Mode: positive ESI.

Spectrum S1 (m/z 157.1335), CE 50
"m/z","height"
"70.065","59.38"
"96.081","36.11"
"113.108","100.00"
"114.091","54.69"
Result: Likely formula C8H16N2O ([M+H]+, ion C8H17N2O+). Estimated probability 0.87. Observed at 1067 s.
Fragment ions: 70.065 C4H8N+ (C4H9NO lost); 96.081 C6H10N+ (C2H7NO lost); 113.108 C6H13N2+ (C2H4O lost); 114.091 C6H12NO+ (C2H5N lost)

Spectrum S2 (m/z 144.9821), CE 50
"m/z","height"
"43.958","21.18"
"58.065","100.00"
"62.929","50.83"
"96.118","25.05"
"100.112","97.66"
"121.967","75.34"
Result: Reads as inorganic or metal-containing ion. This scan alone may not settle the call. Estimated probability 0.78. The spectrum may be mixed. Observed at 1067 s.

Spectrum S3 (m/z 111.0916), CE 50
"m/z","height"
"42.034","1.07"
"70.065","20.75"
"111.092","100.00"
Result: Composition C6H11N2+; not identified further. This scan alone may not settle the call. Estimated probability 0.97. Observed at 1067 s.
Fragment ions: 42.034 C2H4N+ (C4H7N lost); 70.065 C4H8N+ (C2H3N lost); 111.092 precursor

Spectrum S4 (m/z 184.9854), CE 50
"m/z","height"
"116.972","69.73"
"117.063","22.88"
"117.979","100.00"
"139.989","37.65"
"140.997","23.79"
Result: Reads as inorganic or metal-containing ion. This scan alone may not settle the call. Estimated probability 0.78. Observed at 1067 s.

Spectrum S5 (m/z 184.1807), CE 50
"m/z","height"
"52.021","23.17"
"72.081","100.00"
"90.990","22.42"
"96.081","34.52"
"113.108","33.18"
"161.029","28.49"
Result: Likely formula C10H21N3 ([M+H]+, ion C10H22N3+). Estimated probability 0.86. Observed at 1067 s.
Fragment ions: 72.081 C4H10N+; 96.081 C6H10N+ (C4H12N2 lost); 113.108 C6H13N2+ (C4H9N lost)
Possible structures for C10H21N3 [M+H]+ (probability): N'-(3,4,5,6-tetrahydro-2H-azepin-7-yl)butane-1,4-diamine, NCCCCNC1=NCCCCC1 10%; something else 90%

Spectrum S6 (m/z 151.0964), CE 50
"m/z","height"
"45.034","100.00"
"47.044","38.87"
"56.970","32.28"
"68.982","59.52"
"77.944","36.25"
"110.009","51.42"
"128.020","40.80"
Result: [M+H]+ of C6H14O4; best candidate, uncertain: Triethylene glycol, OCCOCCOCCO. Some main peaks are unassigned, so the spectrum may be mixed. The spectrum may be mixed. Observed at 1068 s.

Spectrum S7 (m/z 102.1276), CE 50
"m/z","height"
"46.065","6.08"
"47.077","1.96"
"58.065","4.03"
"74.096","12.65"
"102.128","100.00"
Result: [M+H]+ of C6H15N, probably Triethylamine, CCN(CC)CC. Class: Organonitrogen compounds. Estimated probability 0.71. Observed at 1068 s.
Fragment ions: 46.065 C2H8N+ (C4H8 lost); 58.065 C3H8N+ (C3H8 lost); 74.096 C4H12N+ (C2H4 lost); 102.128 precursor
Possible structures for C6H15N [M+H]+ (probability): Triethylamine, CCN(CC)CC 71%; something else 29%

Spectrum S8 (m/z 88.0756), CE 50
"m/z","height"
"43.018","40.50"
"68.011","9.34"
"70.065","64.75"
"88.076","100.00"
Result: Likely formula C4H9NO ([M+H]+, ion C4H10NO+). Estimated probability 0.81. Observed at 1068 s.
Fragment ions: 43.018 C2H3O+ (C2H7N lost); 70.065 C4H8N+ (H2O lost); 88.076 precursor
Possible structures for C4H9NO [M+H]+ (probability): 3-aminobut-3-en-2-ol, C=C(N)C(C)O 10%; 2-(1-Aziridinyl)ethanol, OCCN1CC1 6%; (1-methylaziridin-2-yl)methanol, CN1CC1CO 3%; something else 81%

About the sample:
Source: Homo sapiens (uninfected)
MS platform: Thermo Orbitrap Exploris 240
Health: uninfected
Dose: 41 µM
Material: red blood cells
Time: 12 h
Sample: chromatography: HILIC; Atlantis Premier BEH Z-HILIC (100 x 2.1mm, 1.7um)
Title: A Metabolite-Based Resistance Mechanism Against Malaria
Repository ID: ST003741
